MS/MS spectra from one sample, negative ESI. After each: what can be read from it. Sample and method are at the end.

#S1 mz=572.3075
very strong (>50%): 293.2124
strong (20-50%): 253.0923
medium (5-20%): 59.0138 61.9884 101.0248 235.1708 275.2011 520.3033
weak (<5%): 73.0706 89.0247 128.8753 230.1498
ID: Low-mass fragments fit 101.0248 C4H5O3-, 59.0138 C2H3O2-. Formula: undetermined. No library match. Energy setting: 27.5.

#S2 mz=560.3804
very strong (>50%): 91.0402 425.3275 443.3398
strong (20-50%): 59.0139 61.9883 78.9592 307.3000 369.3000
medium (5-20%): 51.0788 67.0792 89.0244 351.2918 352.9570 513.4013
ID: Low-mass fragments fit 91.0402 C3H7O3-, 89.0244 C3H5O3-, 59.0139 C2H3O2-. Formula: undetermined. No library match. Energy setting: 27.5.

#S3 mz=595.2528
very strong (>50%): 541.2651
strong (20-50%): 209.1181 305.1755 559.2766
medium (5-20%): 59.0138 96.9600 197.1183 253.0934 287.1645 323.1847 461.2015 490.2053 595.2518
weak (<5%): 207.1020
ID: Precursor loses HCl to 559.2766. Low-mass fragments fit 59.0138 C2H3O2-. Formula: undetermined. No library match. Energy setting: 27.5.

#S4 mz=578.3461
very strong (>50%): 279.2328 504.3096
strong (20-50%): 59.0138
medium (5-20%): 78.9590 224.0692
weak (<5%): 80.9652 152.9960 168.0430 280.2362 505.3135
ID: Tentatively the lipid LPC 18:2 (C26H50NO7P, [M+CH3COO]-). Confidence 0.50. Energy setting: 27.5.
Peak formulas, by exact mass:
m/z 59.0138 C2H3O2-
m/z 78.9590 O3P-
m/z 224.0692 C7H15NO5P-
m/z 279.2328 C18H31O2-
m/z 504.3096 C25H47NO7P- loss of C3H6O2

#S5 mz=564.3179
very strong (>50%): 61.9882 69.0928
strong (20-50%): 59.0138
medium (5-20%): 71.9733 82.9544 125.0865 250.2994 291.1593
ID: Best ion formula, uncertain: C30H46NO9-. Energy setting: 27.5.

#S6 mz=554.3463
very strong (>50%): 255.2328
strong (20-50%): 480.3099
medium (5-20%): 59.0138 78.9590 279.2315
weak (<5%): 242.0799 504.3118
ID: Likely the lipid LPC 16:0 (C24H50NO7P, [M+CH3COO]-). Confidence 0.75. Energy setting: 27.5.
Peak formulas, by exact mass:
m/z 59.0138 C2H3O2-
m/z 78.9590 O3P-
m/z 255.2328 C16H31O2-
m/z 480.3099 C23H47NO7P- loss of C3H6O2

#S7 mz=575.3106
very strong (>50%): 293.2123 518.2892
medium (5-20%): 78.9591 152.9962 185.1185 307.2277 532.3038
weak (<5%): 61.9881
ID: Tentative formulas, best first: C27H48N2O9P-, score 0.12. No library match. Energy setting: 27.5.

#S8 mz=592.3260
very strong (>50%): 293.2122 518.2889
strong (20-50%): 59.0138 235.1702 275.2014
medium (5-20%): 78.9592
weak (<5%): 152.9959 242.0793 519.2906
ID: Tentatively the lipid LPC 18:3;O (C26H48NO8P, [M+CH3COO]-). Confidence 0.70. Energy setting: 27.5.
Peak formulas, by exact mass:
m/z 59.0138 C2H3O2-
m/z 78.9592 O3P-
m/z 152.9959 C3H6O5P-
m/z 235.1702 C15H23O2-
m/z 275.2014 C18H27O2-
m/z 293.2122 C18H29O3-
m/z 518.2889 C25H45NO8P- loss of C3H6O2

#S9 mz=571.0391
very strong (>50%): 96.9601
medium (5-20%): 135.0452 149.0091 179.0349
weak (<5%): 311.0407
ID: Tentative formulas, best first: C22H19O16S-, score 0.53. If right, neutral C22H20O16S, [M-H]-. Under C22H19O16S-: peaks explained: 311.0407 C13H11O9-, 179.0349 C9H7O4-, 149.0091 C4H5O6-, 135.0452 C8H7O2-, 96.9601 HO4S-. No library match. Energy setting: 27.5.

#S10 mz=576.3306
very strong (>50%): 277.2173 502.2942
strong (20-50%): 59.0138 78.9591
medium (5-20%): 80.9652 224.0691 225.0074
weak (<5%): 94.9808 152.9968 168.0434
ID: Ion C28H51NO9P-, likely [M+CH3COO]- of C26H48NO7P; structure open. Class: Glycerophospholipids. Confidence 0.84. Energy setting: 27.5.
Peak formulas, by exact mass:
m/z 59.0138 C2H3O2-
m/z 78.9591 O3P-
m/z 224.0691 C7H15NO5P-
m/z 277.2173 C18H29O2-
m/z 502.2942 C25H45NO7P- loss of C3H6O2

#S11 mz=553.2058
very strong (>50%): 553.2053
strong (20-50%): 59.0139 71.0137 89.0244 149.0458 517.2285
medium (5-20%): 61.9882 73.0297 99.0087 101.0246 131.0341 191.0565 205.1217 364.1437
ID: Best ion formula, uncertain: C24H38ClO12-. Confidence 0.77. Energy setting: 27.5.
Peak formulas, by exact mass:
m/z 59.0139 C2H3O2-
m/z 71.0137 C3H3O2-
m/z 73.0297 C3H5O2-
m/z 89.0244 C3H5O3-
m/z 99.0087 C4H3O3-
m/z 101.0246 C4H5O3-
m/z 149.0458 C5H9O5-
m/z 191.0565 C7H11O6-
m/z 517.2285 C24H37O12- loss of HCl
m/z 553.2053 C24H38ClO12- (precursor)

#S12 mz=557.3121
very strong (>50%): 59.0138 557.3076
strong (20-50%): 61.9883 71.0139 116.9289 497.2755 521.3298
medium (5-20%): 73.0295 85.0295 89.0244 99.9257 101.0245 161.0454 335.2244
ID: Best ion formula, uncertain: C26H50ClO10-. Energy setting: 27.5.

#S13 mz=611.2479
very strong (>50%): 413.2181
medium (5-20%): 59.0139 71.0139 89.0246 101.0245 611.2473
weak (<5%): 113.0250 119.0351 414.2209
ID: Low-mass fragments fit 101.0245 C4H5O3-, 89.0246 C3H5O3-, 71.0139 C3H3O2-, 59.0139 C2H3O2-. Formula: undetermined. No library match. Energy setting: 27.5.

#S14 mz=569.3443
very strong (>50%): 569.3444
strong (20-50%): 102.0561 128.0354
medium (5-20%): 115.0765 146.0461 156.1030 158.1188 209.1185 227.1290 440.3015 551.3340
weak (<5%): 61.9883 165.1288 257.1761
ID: Best ion formula, uncertain: C29H49N2O9-. Confidence 0.78. Energy setting: 27.5.
Peak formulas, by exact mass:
m/z 102.0561 C4H8NO2-
m/z 115.0765 C6H11O2-
m/z 128.0354 C5H6NO3-
m/z 146.0461 C5H8NO4-
m/z 156.1030 C8H14NO2-
m/z 158.1188 C8H16NO2-
m/z 165.1288 C11H17O-
m/z 209.1185 C12H17O3-
m/z 227.1290 C12H19O4-
m/z 257.1761 C14H25O4-
m/z 440.3015 C24H42NO6-
m/z 551.3340 C29H47N2O8- loss of H2O
m/z 569.3444 C29H49N2O9- (precursor)

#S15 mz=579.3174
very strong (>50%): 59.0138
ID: Ion C31H47O10-, likely [M-H]- of C31H48O10; structure open. Confidence 0.86. Energy setting: 27.5.
Peak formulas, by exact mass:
m/z 59.0138 C2H3O2-

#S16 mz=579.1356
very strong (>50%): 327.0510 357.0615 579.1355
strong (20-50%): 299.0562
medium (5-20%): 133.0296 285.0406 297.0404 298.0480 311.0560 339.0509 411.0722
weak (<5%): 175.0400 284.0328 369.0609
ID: [M-H]- of C26H28O15; a weak lead is Luteolin 6-C-glucosyl-O-arabinoside, O=c1cc(-c2ccc(O)c(O)c2)oc2cc(O)c(C3OC(COC4OC(CO)C(O)C4O)C(O)C(O)C3O)c(O)c12 or something close to it. Class: Flavonoids. Confidence 0.51. Energy setting: 27.5.
Peak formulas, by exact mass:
m/z 133.0296 C8H5O2-
m/z 175.0400 C10H7O3-
m/z 285.0406 C15H9O6-
m/z 297.0404 C16H9O6-
m/z 298.0480 C16H10O6-•
m/z 299.0562 C16H11O6-
m/z 311.0560 C17H11O6-
m/z 327.0510 C17H11O7-
m/z 339.0509 C18H11O7-
m/z 357.0615 C18H13O8-
m/z 411.0722 C21H15O9-
m/z 579.1355 C26H27O15- (precursor)

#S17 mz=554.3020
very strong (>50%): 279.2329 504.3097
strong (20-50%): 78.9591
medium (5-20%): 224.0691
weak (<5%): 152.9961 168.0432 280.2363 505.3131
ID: Likely the lipid LPC 18:2 (C26H50NO7P, [M+Cl]-). Confidence 0.71. Energy setting: 27.5.
Peak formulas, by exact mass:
m/z 279.2329 C18H31O2-

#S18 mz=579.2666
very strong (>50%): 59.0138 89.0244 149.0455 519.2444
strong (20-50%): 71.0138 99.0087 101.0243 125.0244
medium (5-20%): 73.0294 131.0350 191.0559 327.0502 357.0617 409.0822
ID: Ion C26H43O14-, likely [M+CH3COO]- of C24H40O12; structure open. Confidence 0.82. Energy setting: 27.5.
Peak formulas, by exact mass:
m/z 59.0138 C2H3O2-
m/z 71.0138 C3H3O2-
m/z 73.0294 C3H5O2-
m/z 89.0244 C3H5O3-
m/z 99.0087 C4H3O3-
m/z 101.0243 C4H5O3-
m/z 125.0244 C6H5O3-
m/z 131.0350 C5H7O4-
m/z 149.0455 C5H9O5-
m/z 191.0559 C7H11O6-
m/z 519.2444 C24H39O12- loss of C2H4O2

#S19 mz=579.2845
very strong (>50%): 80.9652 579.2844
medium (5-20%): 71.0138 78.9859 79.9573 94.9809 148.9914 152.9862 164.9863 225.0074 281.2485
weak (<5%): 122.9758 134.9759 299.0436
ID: Likely the lipid SQMG 18:2 (C27H48O11S, [M-H]-). Confidence 0.85. Energy setting: 27.5.
Peak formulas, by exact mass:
m/z 71.0138 C3H3O2-
m/z 78.9859 CH3O2S-
m/z 80.9652 HO3S-
m/z 94.9809 CH3O3S-
m/z 122.9758 C2H3O4S-
m/z 134.9759 C3H3O4S-
m/z 148.9914 C4H5O4S-
m/z 152.9862 C3H5O5S-
m/z 164.9863 C4H5O5S-
m/z 225.0074 C6H9O7S-
m/z 281.2485 C18H33O2-
m/z 579.2844 C27H47O11S- (precursor)

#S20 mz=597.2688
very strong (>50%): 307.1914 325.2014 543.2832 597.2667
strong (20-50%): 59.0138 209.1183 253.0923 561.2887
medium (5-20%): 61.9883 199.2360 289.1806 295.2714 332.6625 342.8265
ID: Low-mass fragments fit 59.0138 C2H3O2-. Formula: undetermined. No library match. Energy setting: 27.5.

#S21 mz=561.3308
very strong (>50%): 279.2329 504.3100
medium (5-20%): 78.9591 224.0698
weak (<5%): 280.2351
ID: Best ion formula, uncertain: C27H50N2O8P-. Confidence 0.50. Energy setting: 27.5.
Structure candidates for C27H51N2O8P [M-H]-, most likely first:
CCCCCC=CCC=CCCCCCCCC(=O)OCC(COP(=O)(O)OCCN(C)C)OC(=O)NC (in silico) 13%
something else 87%
Peak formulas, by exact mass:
m/z 78.9591 O3P-
m/z 224.0698 C7H15NO5P-
m/z 279.2329 C18H31O2-
m/z 504.3100 C25H47NO7P- loss of C2H3NO

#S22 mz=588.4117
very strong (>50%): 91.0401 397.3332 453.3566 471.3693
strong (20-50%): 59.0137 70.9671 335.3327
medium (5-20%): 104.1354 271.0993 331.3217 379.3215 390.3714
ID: Low-mass fragments fit 91.0401 C3H7O3-, 59.0137 C2H3O2-. Formula: undetermined. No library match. Energy setting: 27.5.

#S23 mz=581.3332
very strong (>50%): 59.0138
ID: Best ion formula, uncertain: C31H49O10-. Confidence 0.68. Energy setting: 27.5.
Structure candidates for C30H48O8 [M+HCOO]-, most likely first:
Pladienolide B, CCC(O)C(C)C1OC1CC(C)C=CC=C(C)C1OC(=O)CC(O)CCC(C)(O)C(OC(C)=O)C=CC1C 20%
CCC(=O)C(C)C1OC1CC(C)C=CC=C(C)C1OC(=O)CC(O)CCC(C)(O)C(OC(C)=O)CCC1C 6%
something else 74%
Peak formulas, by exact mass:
m/z 59.0138 C2H3O2-

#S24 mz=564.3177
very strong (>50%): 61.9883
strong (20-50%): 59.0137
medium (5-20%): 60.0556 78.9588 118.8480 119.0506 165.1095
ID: Best ion formula, uncertain: C30H46NO9-. Confidence 0.54. Energy setting: 27.5.
Peak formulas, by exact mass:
m/z 59.0137 C2H3O2-
m/z 119.0506 C8H7O-

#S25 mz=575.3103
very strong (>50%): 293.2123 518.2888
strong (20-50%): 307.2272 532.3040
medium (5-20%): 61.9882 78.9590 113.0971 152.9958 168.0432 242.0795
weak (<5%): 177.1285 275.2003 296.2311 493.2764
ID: Precursor loses HNCO to 532.3040. Low-mass fragments fit 113.0971 C7H13O-. Formula: undetermined. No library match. Energy setting: 27.5.

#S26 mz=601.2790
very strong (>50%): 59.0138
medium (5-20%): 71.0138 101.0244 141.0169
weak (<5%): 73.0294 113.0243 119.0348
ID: Low-mass fragments fit 101.0244 C4H5O3-, 71.0138 C3H3O2-, 59.0138 C2H3O2-. Formula: undetermined. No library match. Energy setting: 27.5.

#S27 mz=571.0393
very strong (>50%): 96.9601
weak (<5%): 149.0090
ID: Tentative formulas, best first: C22H19O16S-, score 0.66. If right, neutral C22H20O16S, [M-H]-. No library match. Energy setting: 27.5.

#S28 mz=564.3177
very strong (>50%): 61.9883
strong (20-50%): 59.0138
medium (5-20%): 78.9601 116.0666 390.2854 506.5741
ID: Best ion formula, uncertain: C30H46NO9-. Confidence 0.54. Energy setting: 27.5.
Peak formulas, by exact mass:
m/z 59.0138 C2H3O2-

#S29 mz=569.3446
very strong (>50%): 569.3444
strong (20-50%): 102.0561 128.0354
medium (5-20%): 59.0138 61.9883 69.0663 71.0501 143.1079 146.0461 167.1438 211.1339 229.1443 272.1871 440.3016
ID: Precursor loses C5H7NO3 to 440.3016. Tentative formulas, best first: C29H49N2O9-, score 0.79. Under C29H49N2O9-: main product ions: 440.3016 C24H42NO6-, 272.1871 C14H26NO4-, 229.1443 C12H21O4-, 211.1339 C12H19O3-, 167.1438 C11H19O-, 146.0461 C5H8NO4-, 143.1079 C8H15O2-, 128.0354 C5H6NO3-, 102.0561 C4H8NO2-, 71.0501 C4H7O-, 59.0138 C2H3O2-. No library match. Energy setting: 27.5.

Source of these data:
Organism listed for the study: Sagittaria trifolia
Instrument: Q Exactive
Study: Reference metabolome of Sagittaria trifolia, several tissues, redundant spectra removed
